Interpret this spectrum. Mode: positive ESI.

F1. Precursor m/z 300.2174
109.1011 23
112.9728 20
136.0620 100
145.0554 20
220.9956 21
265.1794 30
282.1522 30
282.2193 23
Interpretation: Mass differences fit H2O + NH3 to 265.1794. Fragments with one fitting formula: 109.1011 C8H13+. No formula scored well. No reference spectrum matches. Elutes at 4.2 min.

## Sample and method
Listed for the study as a whole: Pseudomonas, Bacillus, Melon
Mass spectrometer: Q Exactive
Study design: Melon plants were inoculated with Pseudomonas strains (1606, 3610, or both) or Bacbacillus FZB42 and compared with uninoculated controls. Metabolites were profiled in roots, stems, leaves and soil to see how bacterization alters the metabolome.
Treatment: uninoculated control
Material: soil
Study: bacterized plants
Accession: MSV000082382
